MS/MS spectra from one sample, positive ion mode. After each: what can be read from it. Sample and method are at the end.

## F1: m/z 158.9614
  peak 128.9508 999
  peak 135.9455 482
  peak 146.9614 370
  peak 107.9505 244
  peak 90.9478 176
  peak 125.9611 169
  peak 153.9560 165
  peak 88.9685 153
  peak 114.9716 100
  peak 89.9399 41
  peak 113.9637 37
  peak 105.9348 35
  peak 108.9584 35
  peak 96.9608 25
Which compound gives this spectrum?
Likely inorganic or metal-containing ion. (p = 0.80). Observed at 0.5 min.

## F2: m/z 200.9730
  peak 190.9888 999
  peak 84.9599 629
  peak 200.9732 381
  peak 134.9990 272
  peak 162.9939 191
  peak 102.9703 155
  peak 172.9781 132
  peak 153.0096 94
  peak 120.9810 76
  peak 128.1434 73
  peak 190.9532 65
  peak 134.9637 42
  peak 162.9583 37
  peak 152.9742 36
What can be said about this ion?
Likely calcium adduct ion: CaC8H3NO3+. (p = 0.93). Observed at 0.6 min.

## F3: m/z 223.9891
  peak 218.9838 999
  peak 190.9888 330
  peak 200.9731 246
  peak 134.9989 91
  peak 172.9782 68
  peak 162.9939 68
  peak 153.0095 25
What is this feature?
Likely metal adduct ion. (p = 0.58). Observed at 0.6 min.

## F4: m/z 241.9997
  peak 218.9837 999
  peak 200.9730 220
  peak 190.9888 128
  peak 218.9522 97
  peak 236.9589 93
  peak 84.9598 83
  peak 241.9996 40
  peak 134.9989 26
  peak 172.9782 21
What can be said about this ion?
Likely inorganic or metal-containing ion. (p = 0.80). Observed at 0.6 min.

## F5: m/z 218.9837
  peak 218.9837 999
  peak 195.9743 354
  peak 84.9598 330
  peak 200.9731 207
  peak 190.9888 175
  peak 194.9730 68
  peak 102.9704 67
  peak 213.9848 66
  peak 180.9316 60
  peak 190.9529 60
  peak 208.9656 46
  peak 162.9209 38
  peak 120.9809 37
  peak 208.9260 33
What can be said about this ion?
Likely inorganic or metal-containing ion. A better scan would help confirm this. (p = 0.78). Observed at 0.6 min.

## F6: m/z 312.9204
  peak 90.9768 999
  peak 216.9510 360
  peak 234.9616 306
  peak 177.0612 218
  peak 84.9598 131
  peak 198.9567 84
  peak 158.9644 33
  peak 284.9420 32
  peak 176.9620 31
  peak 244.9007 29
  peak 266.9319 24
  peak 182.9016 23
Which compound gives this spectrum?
Likely inorganic or metal-containing ion. (p = 0.80). Observed at 0.6 min.

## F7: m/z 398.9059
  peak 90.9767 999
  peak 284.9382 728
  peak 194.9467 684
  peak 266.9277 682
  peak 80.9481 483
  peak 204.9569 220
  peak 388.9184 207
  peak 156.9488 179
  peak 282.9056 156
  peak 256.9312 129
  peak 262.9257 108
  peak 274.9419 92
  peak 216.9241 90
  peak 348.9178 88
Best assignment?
Likely inorganic or metal-containing ion. (p = 0.80). Observed at 0.6 min.

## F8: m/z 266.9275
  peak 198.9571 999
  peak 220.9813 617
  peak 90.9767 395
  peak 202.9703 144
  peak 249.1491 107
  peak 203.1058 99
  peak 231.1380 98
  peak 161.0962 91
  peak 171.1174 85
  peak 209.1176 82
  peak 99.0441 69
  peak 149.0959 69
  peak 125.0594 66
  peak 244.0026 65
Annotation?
Likely inorganic or metal-containing ion. (p = 0.80). Observed at 0.6 min.

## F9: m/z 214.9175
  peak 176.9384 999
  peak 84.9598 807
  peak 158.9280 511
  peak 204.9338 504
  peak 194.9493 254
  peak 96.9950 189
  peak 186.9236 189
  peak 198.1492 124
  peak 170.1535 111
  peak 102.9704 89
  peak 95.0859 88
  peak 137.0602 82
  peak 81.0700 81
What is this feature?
Likely inorganic or metal-containing ion. (p = 0.80). Observed at 0.6 min.

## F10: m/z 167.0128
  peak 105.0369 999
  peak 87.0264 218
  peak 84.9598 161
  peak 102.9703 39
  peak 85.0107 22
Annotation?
Likely inorganic or metal-containing ion. A better scan would help confirm this. (p = 0.78). Observed at 0.6 min.

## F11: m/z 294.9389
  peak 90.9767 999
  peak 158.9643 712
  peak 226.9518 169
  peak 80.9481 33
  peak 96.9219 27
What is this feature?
Likely inorganic or metal-containing ion. (p = 0.80). Observed at 0.6 min.

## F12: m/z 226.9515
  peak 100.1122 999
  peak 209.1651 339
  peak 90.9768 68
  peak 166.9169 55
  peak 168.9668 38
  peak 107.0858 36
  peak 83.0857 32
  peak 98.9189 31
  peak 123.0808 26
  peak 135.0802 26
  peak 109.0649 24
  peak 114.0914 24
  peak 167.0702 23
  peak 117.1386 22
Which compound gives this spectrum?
Likely salt cluster ion: C3H3O6Na4+. A better scan would help confirm this. (p = 0.95). Observed at 0.6 min.

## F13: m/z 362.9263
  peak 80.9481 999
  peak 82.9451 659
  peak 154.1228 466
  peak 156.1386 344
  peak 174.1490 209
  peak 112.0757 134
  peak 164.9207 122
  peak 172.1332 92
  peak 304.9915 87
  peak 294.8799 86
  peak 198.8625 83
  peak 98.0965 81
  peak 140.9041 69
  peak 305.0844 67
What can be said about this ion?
Likely inorganic or metal-containing ion. A better scan would help confirm this. (p = 0.78). Observed at 0.6 min.

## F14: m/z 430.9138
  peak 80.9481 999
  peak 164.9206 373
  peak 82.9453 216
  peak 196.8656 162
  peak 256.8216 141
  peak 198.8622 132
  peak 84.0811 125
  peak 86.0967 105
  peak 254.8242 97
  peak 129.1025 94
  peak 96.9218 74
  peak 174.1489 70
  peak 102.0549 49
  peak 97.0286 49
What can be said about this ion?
Likely inorganic or metal-containing ion. (p = 0.80). Observed at 0.6 min.

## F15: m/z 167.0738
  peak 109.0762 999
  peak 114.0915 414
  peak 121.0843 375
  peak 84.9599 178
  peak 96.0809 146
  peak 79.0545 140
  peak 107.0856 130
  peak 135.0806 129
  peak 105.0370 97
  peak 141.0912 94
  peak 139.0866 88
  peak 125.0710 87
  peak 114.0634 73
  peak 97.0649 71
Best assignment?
The ion is C6H15O3S+. A better scan would help confirm this. Observed at 0.6 min.

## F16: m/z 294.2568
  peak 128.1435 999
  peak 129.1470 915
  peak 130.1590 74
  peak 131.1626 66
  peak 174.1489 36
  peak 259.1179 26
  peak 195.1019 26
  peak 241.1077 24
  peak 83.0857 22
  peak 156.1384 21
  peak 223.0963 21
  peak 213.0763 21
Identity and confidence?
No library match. Formula: undetermined. Small ions: 130.1590 C8H20N+. Observed at 0.7 min.

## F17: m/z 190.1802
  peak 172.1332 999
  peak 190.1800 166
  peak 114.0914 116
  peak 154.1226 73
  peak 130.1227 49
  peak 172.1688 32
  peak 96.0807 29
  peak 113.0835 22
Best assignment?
Best ion formula, uncertain: C10H24NO2+. Some main peaks are unassigned, so the spectrum may be mixed. Observed at 0.7 min.

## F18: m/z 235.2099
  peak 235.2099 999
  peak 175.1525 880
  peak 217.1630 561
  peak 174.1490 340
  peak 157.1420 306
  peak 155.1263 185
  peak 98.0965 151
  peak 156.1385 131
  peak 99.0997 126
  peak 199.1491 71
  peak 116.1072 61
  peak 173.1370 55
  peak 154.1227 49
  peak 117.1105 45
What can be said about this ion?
The ion is C12H28NO3+. The selected precursor is its M+1 isotope peak. Observed at 0.7 min.

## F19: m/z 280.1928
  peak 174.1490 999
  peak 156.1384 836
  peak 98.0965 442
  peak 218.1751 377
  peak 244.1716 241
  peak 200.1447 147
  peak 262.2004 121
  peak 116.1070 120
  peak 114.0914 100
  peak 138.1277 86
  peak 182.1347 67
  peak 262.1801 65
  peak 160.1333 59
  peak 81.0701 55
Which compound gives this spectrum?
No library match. Formula: undetermined. Mass differences fit 2 H2O to 244.1716. Small ions: 174.1490 C9H20NO2+, 160.1333 C8H18NO2+, 156.1384 C9H18NO+, 116.1070 C6H14NO+, 81.0701 C6H9+. Observed at 0.8 min.

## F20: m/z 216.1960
  peak 154.1227 999 <C9H16NO+ loss of C3H10O>
  peak 216.1957 473 <C12H26NO2+ precursor>
  peak 112.0757 322 <C6H10NO+>
  peak 134.0984 198
  peak 134.1175 187 <C6H16NO2+ loss of C6H10>
  peak 158.1177 76 <C8H16NO2+ loss of C4H10>
  peak 90.0914 60 <C4H12NO+>
  peak 97.0887 58
  peak 116.0878 57
  peak 114.0914 55 <C6H12NO+>
  peak 136.1121 45 <C9H14N+ loss of C3H12O2>
  peak 113.0836 40
  peak 81.0701 39
  peak 84.0445 36
What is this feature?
C12H26NO2+; most likely C12H25NO2 as [M+H]+. No structure assigned. (p = 0.82). Observed at 0.8 min.
Possible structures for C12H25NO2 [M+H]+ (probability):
- 3-[cyclohexyl(3-hydroxypropyl)amino]propan-1-ol, OCCCN(CCCO)C1CCCCC1 (17%)
- something else (83%)

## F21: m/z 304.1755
  peak 269.1023 999
  peak 251.0914 854
  peak 223.0962 685 <C12H15O4+ loss of C2H11NO2>
  peak 287.1126 461
  peak 205.0863 363 <C12H13O3+ loss of C2H13NO3>
  peak 125.0598 361 <C7H9O2+>
  peak 233.0811 332
  peak 181.0857 321
  peak 141.0549 278 <C7H9O3+>
  peak 269.0665 276
  peak 99.0441 267 <C5H7O2+>
  peak 241.1071 256 <C12H17O5+ loss of C2H9NO>
  peak 88.0758 232
  peak 114.0912 222
What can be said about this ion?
Best ion formula, uncertain: C14H26NO6+. (p = 0.67). Observed at 0.8 min.

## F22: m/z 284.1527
  peak 284.1528 999 <C11H26NO5S+ precursor>
  peak 266.1423 491 <C11H24NO4S+ loss of H2O>
  peak 208.1003 350 <C8H18NO3S+ loss of C3H8O2>
  peak 98.0965 194 <C6H12N+>
  peak 156.1385 155 <C9H18NO+>
  peak 142.1228 140 <C8H16NO+>
  peak 160.1333 120 <C8H18NO2+>
  peak 167.1068 85 <C10H15O2+>
  peak 116.1070 75 <C6H14NO+>
  peak 100.1121 52 <C6H14N+>
  peak 248.1315 50 <C11H22NO3S+ loss of 2 H2O>
  peak 138.1278 50 <C9H16N+>
  peak 112.1121 45 <C7H14N+>
  peak 77.0058 33 <C2H5OS+>
Best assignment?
Best ion formula, uncertain: C11H26NO5S+. (p = 0.88). Observed at 0.9 min.

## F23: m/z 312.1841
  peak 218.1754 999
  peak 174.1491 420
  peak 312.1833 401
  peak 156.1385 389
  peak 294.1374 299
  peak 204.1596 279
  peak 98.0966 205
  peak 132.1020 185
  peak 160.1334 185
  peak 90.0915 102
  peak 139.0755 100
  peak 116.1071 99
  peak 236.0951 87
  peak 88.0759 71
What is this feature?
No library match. Formula candidates: C13H30NO5S+ (score 0.62, explains 86%). Assuming C13H30NO5S+: main product ions: 218.1754 C11H24NO3+, 204.1596 C10H22NO3+, 174.1491 C9H20NO2+, 160.1334 C8H18NO2+, 156.1385 C9H18NO+, 139.0755 C8H11O2+, 132.1020 C6H14NO2+, 116.1071 C6H14NO+, 98.0966 C6H12N+, 90.0915 C4H12NO+, 88.0759 C4H10NO+. Observed at 0.9 min.

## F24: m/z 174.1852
  peak 174.1850 999 <C10H24NO+ precursor>
  peak 156.1384 155
  peak 118.1226 111 <C6H16NO+ loss of C4H8>
  peak 100.1120 57 <C6H14N+ loss of C4H10O>
  peak 98.0964 43
  peak 114.0913 24
  peak 156.1744 24 <C10H22N+ loss of H2O>
  peak 114.1277 19 <C7H16N+ loss of C3H8O>
  peak 116.1069 18 <C6H14NO+ loss of C4H10>
  peak 138.1276 9
  peak 96.0808 8
Annotation?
The ion is C10H24NO+. Class: Organonitrogen compounds. Possibly formed in the source. (p = 1.00). Observed at 0.9 min.

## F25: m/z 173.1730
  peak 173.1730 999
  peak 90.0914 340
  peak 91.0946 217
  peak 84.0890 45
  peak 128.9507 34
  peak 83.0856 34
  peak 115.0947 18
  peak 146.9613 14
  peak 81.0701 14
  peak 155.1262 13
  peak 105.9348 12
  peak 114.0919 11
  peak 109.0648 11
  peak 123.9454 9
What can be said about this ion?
C10H22NO+; most likely C10H21NO as [M+H]+. No structure assigned. The selected precursor is its M+1 isotope peak. (p = 0.91). Observed at 0.9 min.

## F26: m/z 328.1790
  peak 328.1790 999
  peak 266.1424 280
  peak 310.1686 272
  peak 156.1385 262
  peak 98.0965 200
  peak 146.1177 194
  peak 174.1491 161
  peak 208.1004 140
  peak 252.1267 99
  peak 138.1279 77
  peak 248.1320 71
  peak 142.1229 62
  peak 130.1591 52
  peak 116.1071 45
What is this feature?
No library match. Formula candidates: C13H30NO6S+ (score 0.26, explains 97%). Mass differences fit H2O to 310.1686. Small ions: 174.1491 C9H20NO2+, 156.1385 C9H18NO+, 146.1177 C7H16NO2+, 142.1229 C8H16NO+, 138.1279 C9H16N+, 130.1591 C8H20N+, 116.1071 C6H14NO+, 98.0965 C6H12N+. Observed at 1.0 min.

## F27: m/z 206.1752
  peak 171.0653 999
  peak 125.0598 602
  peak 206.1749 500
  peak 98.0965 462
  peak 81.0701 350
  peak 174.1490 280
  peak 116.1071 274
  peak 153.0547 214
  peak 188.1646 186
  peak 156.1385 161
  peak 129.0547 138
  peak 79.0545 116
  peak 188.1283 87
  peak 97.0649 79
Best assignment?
C10H24NO3+; most likely C10H23NO3 as [M+H]+. No structure assigned. Observed at 1.0 min.

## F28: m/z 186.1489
  peak 186.1490 999 <C10H20NO2+ precursor>
  peak 81.0701 119 <C6H9+>
  peak 156.1749 87
  peak 128.1071 73 <C7H14NO+ loss of C3H6O>
  peak 104.0707 73 <C4H10NO2+ loss of C6H10>
  peak 123.0806 64
  peak 95.0856 44 <C7H11+ loss of C3H9NO2>
  peak 168.1384 42 <C10H18NO+ loss of H2O>
  peak 168.1009 34
  peak 141.0912 30 <C8H13O2+ loss of C2H7N>
  peak 154.1228 27 <C9H16NO+ loss of CH4O>
  peak 79.0545 21 <C6H7+>
  peak 126.0554 18
  peak 112.0759 17 <C6H10NO+ loss of C4H10O>
Annotation?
C10H20NO2+; most likely C10H19NO2 as [M+H]+. No structure assigned. (p = 0.77). Observed at 1.0 min.

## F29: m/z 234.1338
  peak 216.1596 999
  peak 174.1489 844
  peak 154.1227 394 <C9H16NO+ loss of CH4O4>
  peak 172.1333 323 <C9H18NO2+ loss of CH2O3>
  peak 156.1384 295 <C9H18NO+ loss of CH2O4>
  peak 98.0965 245
  peak 234.1336 165 <C10H20NO5+ precursor>
  peak 144.1020 133
  peak 116.1070 112
  peak 114.0914 110
  peak 112.0757 99
  peak 101.0597 60 <C5H9O2+>
  peak 170.1176 51 <C9H16NO2+ loss of CH2O2 + H2O>
  peak 126.0913 50
Annotation?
The ion is C10H20NO5+. A better scan would help confirm this. (p = 0.98). Observed at 1.0 min.

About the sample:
Source given for the study: environmental samples
MS platform: Q Exactive
Study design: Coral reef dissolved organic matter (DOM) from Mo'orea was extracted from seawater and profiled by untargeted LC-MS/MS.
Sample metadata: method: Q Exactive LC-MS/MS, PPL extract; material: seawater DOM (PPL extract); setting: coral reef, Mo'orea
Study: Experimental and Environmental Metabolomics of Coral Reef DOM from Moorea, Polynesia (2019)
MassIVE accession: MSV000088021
